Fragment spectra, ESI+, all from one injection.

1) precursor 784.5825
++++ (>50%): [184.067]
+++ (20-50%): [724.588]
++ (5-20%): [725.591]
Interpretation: Tentative composition C44H83NO8P+. This scan alone may not settle the call. Some main peaks are unassigned, so the spectrum may be mixed. Retention 20.3 min.

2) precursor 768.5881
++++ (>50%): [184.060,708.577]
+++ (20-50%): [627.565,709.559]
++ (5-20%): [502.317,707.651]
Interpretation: Tentative composition C44H83NO7P+. This scan alone may not settle the call. Retention 20.3 min.

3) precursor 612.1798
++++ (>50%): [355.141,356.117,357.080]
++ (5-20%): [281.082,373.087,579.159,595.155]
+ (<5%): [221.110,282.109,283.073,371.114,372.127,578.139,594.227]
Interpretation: Likely siloxane background ion. This scan alone may not settle the call. Retention 20.5 min.

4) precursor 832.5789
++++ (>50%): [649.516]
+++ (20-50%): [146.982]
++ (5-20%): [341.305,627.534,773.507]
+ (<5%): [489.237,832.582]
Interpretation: A weak lead: PC 38:4, C46H84NO8P, [M+Na]+. Retention 20.7 min.

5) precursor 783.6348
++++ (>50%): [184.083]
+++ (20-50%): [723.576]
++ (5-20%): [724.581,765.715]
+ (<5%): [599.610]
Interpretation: Probably SM 40:3;O2, C45H87N2O6P, as [M+H]+. This scan alone may not settle the call. Retention 20.8 min.

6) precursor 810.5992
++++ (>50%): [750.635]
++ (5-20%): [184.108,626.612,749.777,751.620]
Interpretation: Tentative composition C46H85NO8P+. Some main peaks are unassigned, so the spectrum may be mixed. Retention 21.0 min.

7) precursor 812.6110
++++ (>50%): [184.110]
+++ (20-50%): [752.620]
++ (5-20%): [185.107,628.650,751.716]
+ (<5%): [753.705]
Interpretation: Tentative composition C44H88NNaO8P+. This scan alone may not settle the call. Retention 21.0 min.

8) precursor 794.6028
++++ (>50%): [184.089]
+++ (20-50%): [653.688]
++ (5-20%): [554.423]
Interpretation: Tentative composition C46H85NO7P+. This scan alone may not settle the call. Retention 21.1 min.

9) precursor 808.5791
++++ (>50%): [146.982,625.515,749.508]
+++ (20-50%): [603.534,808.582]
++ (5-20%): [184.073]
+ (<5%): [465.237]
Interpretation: Composition C44H84NNaO8P+; not identified further. Class: Glycerophospholipids. Retention 21.2 min.

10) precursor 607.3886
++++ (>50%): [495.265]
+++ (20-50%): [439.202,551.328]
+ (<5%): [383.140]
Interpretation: Assigned ions: 551.328 C34H48O4P+, 495.265 C30H40O4P+, 439.202 C26H32O4P+. C38H56O4P+; most likely C38H55O4P as [M+H]+. No structure assigned. Class: Organic phosphoric acids and derivatives. Retention 21.2 min.
Structure candidates for C38H55O4P [M+H]+, most likely first: CC(C)(C)c1ccc(OP(=O)(Oc2ccc(C(C)(C)C)cc2C(C)(C)C)Oc2ccc(C(C)(C)C)cc2C(C)(C)C)cc1 (in silico): 0.16 | (2-tert-butylphenyl) bis(2,4-ditert-butylphenyl) phosphate, CC(C)(C)c1ccc(OP(=O)(Oc2ccccc2C(C)(C)C)Oc2ccc(C(C)(C)C)cc2C(C)(C)C)c(C(C)(C)C)c1: 0.04 | other: 0.80

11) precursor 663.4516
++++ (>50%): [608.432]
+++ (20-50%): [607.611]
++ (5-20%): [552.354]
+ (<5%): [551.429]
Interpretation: [M+H]+ of C42H63O4P, probably Tris(2,4-di-tert-butylphenyl)phosphate, CC(C)(C)c1ccc(OP(=O)(Oc2ccc(C(C)(C)C)cc2C(C)(C)C)Oc2ccc(C(C)(C)C)cc2C(C)(C)C)c(C(C)(C)C)c1. Class: Organic phosphoric acids and derivatives. This scan alone may not settle the call. Retention 21.3 min.
Structure candidates for C42H63O4P [M+H]+, most likely first: Tris(2,4-di-tert-butylphenyl)phosphate, CC(C)(C)c1ccc(OP(=O)(Oc2ccc(C(C)(C)C)cc2C(C)(C)C)Oc2ccc(C(C)(C)C)cc2C(C)(C)C)c(C(C)(C)C)c1: 0.78 | other: 0.22

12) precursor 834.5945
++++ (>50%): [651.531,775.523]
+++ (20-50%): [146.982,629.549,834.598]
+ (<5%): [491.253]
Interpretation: Assigned ions: 775.523 C43H77NaO8P+, 146.982 C2H5NaO4P+. Tentative composition C46H86NNaO8P+. Class: Glycerophospholipids. Retention 21.5 min.

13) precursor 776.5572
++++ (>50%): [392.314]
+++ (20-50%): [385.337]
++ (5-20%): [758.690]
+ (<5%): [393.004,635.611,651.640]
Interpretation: A weak lead: PE 40:5, C45H80NO8P, [M+H-H2O]+. Retention 21.6 min.

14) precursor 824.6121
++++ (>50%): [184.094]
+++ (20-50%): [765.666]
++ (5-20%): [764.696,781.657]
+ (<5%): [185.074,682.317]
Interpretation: Composition C47H87NO8P+; not identified further. This scan alone may not settle the call. Retention 21.6 min.

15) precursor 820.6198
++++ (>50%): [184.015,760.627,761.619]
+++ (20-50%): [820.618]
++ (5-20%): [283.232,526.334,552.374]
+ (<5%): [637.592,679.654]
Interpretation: C48H87NO7P+; most likely C48H86NO7P as [M+H]+. No structure assigned. Class: Glycerophospholipids. This scan alone may not settle the call. Retention 21.6 min.

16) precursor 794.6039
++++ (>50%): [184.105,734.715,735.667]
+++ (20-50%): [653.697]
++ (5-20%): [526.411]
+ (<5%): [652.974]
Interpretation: Tentative composition C46H85NO7P+. This scan alone may not settle the call. Some main peaks are unassigned, so the spectrum may be mixed. Retention 21.7 min.

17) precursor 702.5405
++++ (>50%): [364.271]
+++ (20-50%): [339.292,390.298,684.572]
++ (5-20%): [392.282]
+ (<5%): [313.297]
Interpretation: Composition C39H77NO7P+; not identified further. This scan alone may not settle the call. Retention 21.9 min.

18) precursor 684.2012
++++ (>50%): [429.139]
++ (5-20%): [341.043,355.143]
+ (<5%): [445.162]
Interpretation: Likely siloxane background ion. This scan alone may not settle the call. Retention 21.9 min.

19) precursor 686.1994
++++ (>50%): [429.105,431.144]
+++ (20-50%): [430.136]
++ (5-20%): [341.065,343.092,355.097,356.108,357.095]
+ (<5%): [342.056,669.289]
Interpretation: Likely siloxane background ion. This scan alone may not settle the call. Retention 21.9 min.

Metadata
Mass spectrometer: LTQ Velos ETD
Study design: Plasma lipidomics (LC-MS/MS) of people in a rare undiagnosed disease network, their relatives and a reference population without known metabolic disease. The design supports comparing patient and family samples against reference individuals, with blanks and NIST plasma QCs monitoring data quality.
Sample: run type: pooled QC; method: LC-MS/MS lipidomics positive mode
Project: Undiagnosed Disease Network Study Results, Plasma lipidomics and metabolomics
